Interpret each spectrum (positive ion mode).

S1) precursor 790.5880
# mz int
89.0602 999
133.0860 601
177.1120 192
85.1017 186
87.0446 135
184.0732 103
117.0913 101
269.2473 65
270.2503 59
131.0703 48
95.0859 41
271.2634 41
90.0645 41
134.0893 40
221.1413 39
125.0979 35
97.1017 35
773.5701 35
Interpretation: C39H84NO14+; most likely C39H80O14 as [M+NH4]+. No structure assigned. Confidence 0.82. RT = 339 s.
Fragment ions: 85.1017 = C6H13+; 87.0446 = C4H7O2+; 89.0602 = C4H9O2+; 95.0859 = C7H11+; 117.0913 = C6H13O2+; 131.0703 = C6H11O3+; 133.0860 = C6H13O3+; 177.1120 = C8H17O4+; 184.0732 = C9H12O4+•; 269.2473 = C17H33O2+; 271.2634 = C17H35O2+
Candidates for C39H80O14 [M+NH4]+, with the chance of each: CCCCCCCCCCCCCOCCOCCOCCOCCOCCOCCOCCOCCOCCOCCOCCOCCOCCO 45%; CC(C)CCCCCCCCCCOCCOCCOCCOCCOCCOCCOCCOCCOCCOCCOCCOCCOCCO 5%; none of these 50%

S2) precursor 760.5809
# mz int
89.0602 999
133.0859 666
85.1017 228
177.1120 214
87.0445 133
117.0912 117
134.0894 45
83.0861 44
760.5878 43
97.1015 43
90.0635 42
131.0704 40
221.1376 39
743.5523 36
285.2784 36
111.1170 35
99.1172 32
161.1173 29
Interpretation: C38H82NO13+; most likely C38H78O13 as [M+NH4]+. No structure assigned. This scan alone may not settle the call. Confidence 0.77. RT = 338 s.
Fragment ions: 83.0861 = C6H11+; 85.1017 = C6H13+; 87.0445 = C4H7O2+; 89.0602 = C4H9O2+; 97.1015 = C7H13+; 117.0912 = C6H13O2+; 131.0704 = C6H11O3+; 133.0859 = C6H13O3+; 177.1120 = C8H17O4+
Candidates for C38H78O13 [M+NH4]+, with the chance of each: CCCCCCCCCCCCCCOCCOCCOCCOCCOCCOCCOCCOCCOCCOCCOCCOCCO 28%; none of these 72%

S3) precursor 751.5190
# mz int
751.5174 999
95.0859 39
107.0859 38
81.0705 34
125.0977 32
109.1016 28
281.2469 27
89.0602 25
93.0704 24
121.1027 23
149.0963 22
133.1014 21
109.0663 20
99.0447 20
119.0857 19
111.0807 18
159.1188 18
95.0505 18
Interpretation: Best ion formula, uncertain: C37H76NaO13+. Another ion of the same compound would help confirm this. RT = 339 s

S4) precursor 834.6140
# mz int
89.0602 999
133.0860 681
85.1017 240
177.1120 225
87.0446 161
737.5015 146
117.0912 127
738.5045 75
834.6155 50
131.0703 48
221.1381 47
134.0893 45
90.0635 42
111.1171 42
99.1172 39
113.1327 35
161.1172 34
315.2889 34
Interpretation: [M+NH4]+ of C41H84O15; a weak lead is CCCCCCCCCCCCCOCCOCCOCCOCCOCCOCCOCCOCCOCCOCCOCCOCCOCCOCCO or something close to it. Likely class: Organooxygen compounds. Confidence 0.51. RT = 327 s.
Fragment ions: 85.1017 = C6H13+; 87.0446 = C4H7O2+; 89.0602 = C4H9O2+; 111.1171 = C8H15+; 117.0912 = C6H13O2+; 131.0703 = C6H11O3+; 133.0860 = C6H13O3+; 177.1120 = C8H17O4+; 221.1381 = C10H21O5+; 834.6155 = precursor
Candidates for C41H84O15 [M+NH4]+, with the chance of each: CCCCCCCCCCCCCOCCOCCOCCOCCOCCOCCOCCOCCOCCOCCOCCOCCOCCOCCO 37%; CC(C)CCCCCCCCCCOCCOCCOCCOCCOCCOCCOCCOCCOCCOCCOCCOCCOCCOCCO 5%; none of these 58%

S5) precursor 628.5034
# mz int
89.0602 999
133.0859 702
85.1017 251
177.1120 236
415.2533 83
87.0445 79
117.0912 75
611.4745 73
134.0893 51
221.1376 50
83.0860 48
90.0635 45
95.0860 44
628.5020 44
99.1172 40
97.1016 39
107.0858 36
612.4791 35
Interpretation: By mass alone: 133.0859 C6H13O3+, 117.0912 C6H13O2+, 89.0602 C4H9O2+, 87.0445 C4H7O2+, 85.1017 C6H13+. Commonly read as 133.0859 (polyethylene glycol unit), 89.0602 (polyethylene glycol unit), though other structures fit. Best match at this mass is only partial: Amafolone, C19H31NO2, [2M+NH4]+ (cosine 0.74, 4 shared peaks). RT = 338 s

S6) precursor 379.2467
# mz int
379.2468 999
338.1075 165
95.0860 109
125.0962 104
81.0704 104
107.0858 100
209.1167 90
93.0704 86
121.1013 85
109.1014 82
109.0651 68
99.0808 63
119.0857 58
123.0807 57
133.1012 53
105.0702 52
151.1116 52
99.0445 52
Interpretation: Best ion formula, uncertain: C20H36NaO5+. This scan alone may not settle the call. Confidence 0.76. RT = 306 s.
Fragment ions: 81.0704 = C6H9+; 93.0704 = C7H9+; 95.0860 = C7H11+; 99.0445 = C5H7O2+; 99.0808 = C6H11O+; 105.0702 = C8H9+; 107.0858 = C8H11+; 109.0651 = C7H9O+; 109.1014 = C8H13+; 119.0857 = C9H11+; 121.1013 = C9H13+; 133.1012 = C10H13+; 151.1116 = C10H15O+; 209.1167 = C12H17O3+; 379.2468 = precursor

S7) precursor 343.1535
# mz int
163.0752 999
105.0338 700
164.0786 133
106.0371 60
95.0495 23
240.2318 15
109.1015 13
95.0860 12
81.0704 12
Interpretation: [M+H]+ of C20H22O5; best candidate, uncertain: Di(propylene glycol) dibenzoate, CC(COCC(C)OC(=O)c1ccccc1)OC(=O)c1ccccc1. Likely class: Benzene and substituted derivatives. Confidence 0.61. RT = 323 s.
Fragment ions: 105.0338 = C7H5O+; 163.0752 = C10H11O2+
Candidates for C20H22O5 [M+H]+, with the chance of each: Di(propylene glycol) dibenzoate, CC(COCC(C)OC(=O)c1ccccc1)OC(=O)c1ccccc1 61%; 2-(2-benzoyloxypropoxy)propyl benzoate, CC(COC(=O)c1ccccc1)OCC(C)OC(=O)c1ccccc1 11%; 3-(3-benzoyloxypropoxy)propyl benzoate, O=C(OCCCOCCCOC(=O)c1ccccc1)c1ccccc1 10%; 2-(1-benzoyloxypropan-2-yloxy)propyl benzoate, CC(COC(=O)c1ccccc1)OC(C)COC(=O)c1ccccc1 9%; none of these 9%

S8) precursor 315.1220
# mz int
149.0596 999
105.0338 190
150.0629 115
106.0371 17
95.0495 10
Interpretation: Likely Diethylene glycol dibenzoate, O=C(OCCOCCOC(=O)c1ccccc1)c1ccccc1 or a close isomer (C18H18O5, [M+H]+). Confidence 0.89. RT = 303 s.
Fragment ions: 105.0338 = C7H5O+; 149.0596 = C9H9O2+
Candidates for C18H18O5 [M+H]+, with the chance of each: Diethylene glycol dibenzoate, O=C(OCCOCCOC(=O)c1ccccc1)c1ccccc1 42%; none of these 58%

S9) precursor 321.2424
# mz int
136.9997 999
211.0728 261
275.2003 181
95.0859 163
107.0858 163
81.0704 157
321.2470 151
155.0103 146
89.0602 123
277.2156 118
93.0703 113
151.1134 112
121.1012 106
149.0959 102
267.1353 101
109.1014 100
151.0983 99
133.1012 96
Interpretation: C20H33O3+; most likely C20H32O3 as [M+H]+. No structure assigned. Some main peaks are unassigned, so the spectrum may be mixed. RT = 312 s

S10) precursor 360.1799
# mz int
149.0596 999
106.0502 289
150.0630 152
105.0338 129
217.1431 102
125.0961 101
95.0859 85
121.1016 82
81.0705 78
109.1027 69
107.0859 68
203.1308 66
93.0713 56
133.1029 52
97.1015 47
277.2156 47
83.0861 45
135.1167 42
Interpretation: Best ion formula, uncertain: C20H26NO5+. This scan alone may not settle the call. Confidence 0.72. RT = 303 s.
Fragment ions: 81.0705 = C6H9+; 83.0861 = C6H11+; 95.0859 = C7H11+; 97.1015 = C7H13+; 105.0338 = C7H5O+; 107.0859 = C8H11+; 121.1016 = C9H13+; 135.1167 = C10H15+; 149.0596 = C9H9O2+; 217.1431 = C11H21O4+

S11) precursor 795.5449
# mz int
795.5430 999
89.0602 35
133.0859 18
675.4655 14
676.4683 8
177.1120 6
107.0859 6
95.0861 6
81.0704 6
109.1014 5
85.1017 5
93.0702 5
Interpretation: By mass alone: 133.0859 C6H13O3+, 109.1014 C8H13+, 107.0859 C8H11+, 95.0861 C7H11+, 93.0702 C7H9+, 89.0602 C4H9O2+, 85.1017 C6H13+, 81.0704 C6H9+. Commonly read as 133.0859 (polyethylene glycol unit), 89.0602 (polyethylene glycol unit), though other structures fit. RT = 328 s

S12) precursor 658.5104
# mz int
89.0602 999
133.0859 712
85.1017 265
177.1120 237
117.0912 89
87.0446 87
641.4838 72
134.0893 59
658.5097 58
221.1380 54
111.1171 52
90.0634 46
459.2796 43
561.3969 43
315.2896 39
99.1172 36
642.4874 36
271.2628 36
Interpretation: [M+NH4]+ of C33H68O11; a weak lead is C13-Alcohol-10-ethoxylate, CCCCCCCCCCCCCOCCOCCOCCOCCOCCOCCOCCOCCOCCOCCO or something close to it. Likely class: Organooxygen compounds. Confidence 0.52. RT = 329 s.
Fragment ions: 85.1017 = C6H13+; 87.0446 = C4H7O2+; 89.0602 = C4H9O2+; 111.1171 = C8H15+; 117.0912 = C6H13O2+; 133.0859 = C6H13O3+; 177.1120 = C8H17O4+; 221.1380 = C10H21O5+; 459.2796 = C20H43O11+; 641.4838 = C33H69O11+ (NH3 lost); 658.5097 = precursor
Candidates for C33H68O11 [M+NH4]+, with the chance of each: C13-Alcohol-10-ethoxylate, CCCCCCCCCCCCCOCCOCCOCCOCCOCCOCCOCCOCCOCCOCCO 41%; CC(C)CCCCCCCCCCOCCOCCOCCOCCOCCOCCOCCOCCOCCOCCO 5%; none of these 54%

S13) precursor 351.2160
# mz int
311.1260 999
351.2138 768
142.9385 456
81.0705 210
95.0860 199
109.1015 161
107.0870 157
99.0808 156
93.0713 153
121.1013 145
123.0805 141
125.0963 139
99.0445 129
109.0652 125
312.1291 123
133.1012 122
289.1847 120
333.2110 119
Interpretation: By mass alone: 133.1012 C10H13+, 121.1013 C9H13+, 109.1015 C8H13+, 109.0652 C7H9O+, 99.0808 C6H11O+, 99.0445 C5H7O2+, 95.0860 C7H11+, 81.0705 C6H9+. RT = 299 s

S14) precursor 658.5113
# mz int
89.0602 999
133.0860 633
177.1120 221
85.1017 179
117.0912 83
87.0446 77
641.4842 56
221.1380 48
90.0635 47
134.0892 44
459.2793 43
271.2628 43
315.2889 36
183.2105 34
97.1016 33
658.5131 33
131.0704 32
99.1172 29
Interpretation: [M+NH4]+ of C33H68O11; a weak lead is C13-Alcohol-10-ethoxylate, CCCCCCCCCCCCCOCCOCCOCCOCCOCCOCCOCCOCCOCCOCCO or something close to it. Likely class: Organooxygen compounds. Confidence 0.52. RT = 340 s.
Fragment ions: 85.1017 = C6H13+; 87.0446 = C4H7O2+; 89.0602 = C4H9O2+; 117.0912 = C6H13O2+; 133.0860 = C6H13O3+; 177.1120 = C8H17O4+; 221.1380 = C10H21O5+; 271.2628 = C17H35O2+; 459.2793 = C20H43O11+; 641.4842 = C33H69O11+ (NH3 lost); 658.5131 = precursor
Candidates for C33H68O11 [M+NH4]+, with the chance of each: C13-Alcohol-10-ethoxylate, CCCCCCCCCCCCCOCCOCCOCCOCCOCCOCCOCCOCCOCCOCCO 41%; CC(C)CCCCCCCCCCOCCOCCOCCOCCOCCOCCOCCOCCOCCOCCO 5%; none of these 54%

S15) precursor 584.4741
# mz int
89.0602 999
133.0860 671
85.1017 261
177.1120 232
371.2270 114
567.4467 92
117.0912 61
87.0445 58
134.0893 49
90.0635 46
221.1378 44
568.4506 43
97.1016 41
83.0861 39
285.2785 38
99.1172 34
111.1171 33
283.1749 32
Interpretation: [M+NH4]+ of C30H62O9; a weak lead is CCCCCCCCCCCCCCOCCOCCOCCOCCOCCOCCOCCOCCO or something close to it. Likely class: Organooxygen compounds. Confidence 0.64. RT = 339 s.
Fragment ions: 85.1017 = C6H13+; 87.0445 = C4H7O2+; 89.0602 = C4H9O2+; 97.1016 = C7H13+; 117.0912 = C6H13O2+; 133.0860 = C6H13O3+; 177.1120 = C8H17O4+; 221.1378 = C10H21O5+; 371.2270 = C16H35O9+; 567.4467 = C30H63O9+ (NH3 lost)
Candidates for C30H62O9 [M+NH4]+, with the chance of each: CCCCCCCCCCCCCCOCCOCCOCCOCCOCCOCCOCCOCCO 64%; none of these 36%

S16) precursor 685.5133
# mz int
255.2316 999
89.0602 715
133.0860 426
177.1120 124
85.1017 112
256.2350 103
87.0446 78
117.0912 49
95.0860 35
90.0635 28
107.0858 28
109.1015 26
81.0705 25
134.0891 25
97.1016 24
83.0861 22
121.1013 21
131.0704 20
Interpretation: By mass alone: 133.0860 C6H13O3+, 89.0602 C4H9O2+, 87.0446 C4H7O2+, 85.1017 C6H13+. Commonly read as 133.0860 (polyethylene glycol unit), 89.0602 (polyethylene glycol unit), though other structures fit. RT = 337 s

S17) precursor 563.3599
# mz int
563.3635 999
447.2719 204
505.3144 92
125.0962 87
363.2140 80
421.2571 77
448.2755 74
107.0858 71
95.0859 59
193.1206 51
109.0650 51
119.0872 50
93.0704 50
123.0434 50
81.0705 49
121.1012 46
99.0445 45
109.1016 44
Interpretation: By mass alone: 121.1012 C9H13+, 109.1016 C8H13+, 109.0650 C7H9O+, 107.0858 C8H11+, 99.0445 C5H7O2+, 95.0859 C7H11+, 93.0704 C7H9+, 81.0705 C6H9+. RT = 303 s

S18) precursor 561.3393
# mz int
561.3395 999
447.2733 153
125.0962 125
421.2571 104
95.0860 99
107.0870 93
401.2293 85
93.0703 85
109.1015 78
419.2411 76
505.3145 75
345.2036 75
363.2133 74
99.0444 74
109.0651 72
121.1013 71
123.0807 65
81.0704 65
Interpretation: Best ion formula, uncertain: C30H50NaO8+. This spectrum alone may not be enough to confirm it. Confidence 0.51. RT = 304 s.
Fragment ions: 81.0704 = C6H9+; 93.0703 = C7H9+; 95.0860 = C7H11+; 99.0444 = C5H7O2+; 109.0651 = C7H9O+; 109.1015 = C8H13+; 121.1013 = C9H13+; 345.2036 = C19H30NaO4+; 363.2133 = C19H32NaO5+; 401.2293 = C22H34NaO5+; 561.3395 = precursor

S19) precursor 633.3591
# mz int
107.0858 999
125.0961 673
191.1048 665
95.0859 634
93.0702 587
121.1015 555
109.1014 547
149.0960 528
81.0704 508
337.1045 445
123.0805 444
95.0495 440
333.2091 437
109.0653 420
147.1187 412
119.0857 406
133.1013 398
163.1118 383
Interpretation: By mass alone: 163.1118 C11H15O+, 133.1013 C10H13+, 121.1015 C9H13+, 119.0857 C9H11+, 109.1014 C8H13+, 109.0653 C7H9O+, 107.0858 C8H11+, 95.0859 C7H11+, 95.0495 C6H7O+, 93.0702 C7H9+, 81.0704 C6H9+. RT = 304 s

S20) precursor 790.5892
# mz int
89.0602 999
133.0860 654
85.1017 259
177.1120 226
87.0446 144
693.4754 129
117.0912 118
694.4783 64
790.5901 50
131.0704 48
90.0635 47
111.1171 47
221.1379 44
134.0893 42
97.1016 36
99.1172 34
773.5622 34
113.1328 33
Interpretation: C39H84NO14+; most likely C39H80O14 as [M+NH4]+. No structure assigned. Confidence 0.83. RT = 327 s.
Fragment ions: 85.1017 = C6H13+; 87.0446 = C4H7O2+; 89.0602 = C4H9O2+; 111.1171 = C8H15+; 117.0912 = C6H13O2+; 131.0704 = C6H11O3+; 133.0860 = C6H13O3+; 177.1120 = C8H17O4+; 221.1379 = C10H21O5+; 790.5901 = precursor
Candidates for C39H80O14 [M+NH4]+, with the chance of each: CCCCCCCCCCCCCOCCOCCOCCOCCOCCOCCOCCOCCOCCOCCOCCOCCOCCO 45%; CC(C)CCCCCCCCCCOCCOCCOCCOCCOCCOCCOCCOCCOCCOCCOCCOCCOCCO 5%; none of these 50%

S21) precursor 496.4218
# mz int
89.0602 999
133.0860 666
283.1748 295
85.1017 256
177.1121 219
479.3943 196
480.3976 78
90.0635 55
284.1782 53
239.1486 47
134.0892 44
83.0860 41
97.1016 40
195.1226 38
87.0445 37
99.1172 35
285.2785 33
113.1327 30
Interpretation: C26H58NO7+; most likely C26H54O7 as [M+NH4]+. No structure assigned. This scan alone may not settle the call. Confidence 0.78. RT = 341 s.
Fragment ions: 83.0860 = C6H11+; 85.1017 = C6H13+; 239.1486 = C10H23O6+; 283.1748 = C12H27O7+; 479.3943 = C26H55O7+ (NH3 lost)
Candidates for C26H54O7 [M+NH4]+, with the chance of each: 3,6,9,12,15,18-Hexaoxadotriacontan-1-ol, CCCCCCCCCCCCCCOCCOCCOCCOCCOCCOCCO 25%; CCCCCCCCCCCCC(C)OCCOCCOCCOCCOCCOCCO (in silico) 5%; none of these 70%

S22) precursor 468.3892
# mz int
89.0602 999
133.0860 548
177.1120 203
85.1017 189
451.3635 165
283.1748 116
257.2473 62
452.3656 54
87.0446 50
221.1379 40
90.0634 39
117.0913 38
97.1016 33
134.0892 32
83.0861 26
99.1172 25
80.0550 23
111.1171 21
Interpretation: C24H54NO7+; most likely C24H50O7 as [M+NH4]+. No structure assigned. Likely class: Organooxygen compounds. Confidence 0.81. RT = 327 s.
Fragment ions: 85.1017 = C6H13+; 87.0446 = C4H7O2+; 257.2473 = C16H33O2+; 283.1748 = C12H27O7+; 451.3635 = C24H51O7+ (NH3 lost)
Candidates for C24H50O7 [M+NH4]+, with the chance of each: Hexaethylene glycol monododecyl ether, CCCCCCCCCCCCOCCOCCOCCOCCOCCOCCO 38%; CCCCCCCCCCC(C)OCCOCCOCCOCCOCCOCCO (in silico) 5%; none of these 57%

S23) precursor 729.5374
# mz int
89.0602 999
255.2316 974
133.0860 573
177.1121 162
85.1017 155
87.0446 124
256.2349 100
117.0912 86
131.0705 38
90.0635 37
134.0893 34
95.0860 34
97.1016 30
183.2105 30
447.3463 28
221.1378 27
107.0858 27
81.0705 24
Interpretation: Best ion formula, uncertain: C37H77O13+. Likely class: Organooxygen compounds. This scan alone may not settle the call. Confidence 0.85. RT = 336 s.
Fragment ions: 85.1017 = C6H13+; 87.0446 = C4H7O2+; 89.0602 = C4H9O2+; 117.0912 = C6H13O2+; 133.0860 = C6H13O3+; 177.1121 = C8H17O4+; 255.2316 = C16H31O2+

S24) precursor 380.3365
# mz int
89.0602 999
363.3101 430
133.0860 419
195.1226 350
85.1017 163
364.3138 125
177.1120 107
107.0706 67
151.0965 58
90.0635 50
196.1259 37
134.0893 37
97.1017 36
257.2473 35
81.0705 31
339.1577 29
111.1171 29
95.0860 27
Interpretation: Likely 3,6,9,12-Tetraoxatetracosan-1-ol, CCCCCCCCCCCCOCCOCCOCCOCCO or a close isomer (C20H42O5, [M+NH4]+). Likely class: Organooxygen compounds. Confidence 0.81. RT = 324 s.
Fragment ions: 85.1017 = C6H13+; 107.0706 = C4H11O3+; 151.0965 = C6H15O4+; 195.1226 = C8H19O5+; 363.3101 = C20H43O5+ (NH3 lost)
Candidates for C20H42O5 [M+NH4]+, with the chance of each: 3,6,9,12-Tetraoxatetracosan-1-ol, CCCCCCCCCCCCOCCOCCOCCOCCO 81%; 2-[2-[2-[2-(3-methylundecoxy)ethoxy]ethoxy]ethoxy]ethanol, CCCCCCCCC(C)CCOCCOCCOCCOCCO 6%; none of these 13%

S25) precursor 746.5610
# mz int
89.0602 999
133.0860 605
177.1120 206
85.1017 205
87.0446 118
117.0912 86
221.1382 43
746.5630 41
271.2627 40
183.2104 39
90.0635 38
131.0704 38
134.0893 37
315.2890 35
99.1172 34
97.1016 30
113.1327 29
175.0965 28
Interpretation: [M+NH4]+ of C37H76O13; a weak lead is CCCCCCCCCCCCCOCCOCCOCCOCCOCCOCCOCCOCCOCCOCCOCCOCCO or something close to it. Confidence 0.51. RT = 334 s.
Fragment ions: 85.1017 = C6H13+; 87.0446 = C4H7O2+; 89.0602 = C4H9O2+; 117.0912 = C6H13O2+; 133.0860 = C6H13O3+; 177.1120 = C8H17O4+; 221.1382 = C10H21O5+; 271.2627 = C17H35O2+; 746.5630 = precursor
Candidates for C37H76O13 [M+NH4]+, with the chance of each: CCCCCCCCCCCCCOCCOCCOCCOCCOCCOCCOCCOCCOCCOCCOCCOCCO 37%; CC(C)CCCCCCCCCCOCCOCCOCCOCCOCCOCCOCCOCCOCCOCCOCCOCCO 4%; none of these 59%

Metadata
Source: Homo sapiens
Mass spectrometer: Q Exactive
Material: skin swab
Data set: Wide MS Course Group 5 Person 1 through 2
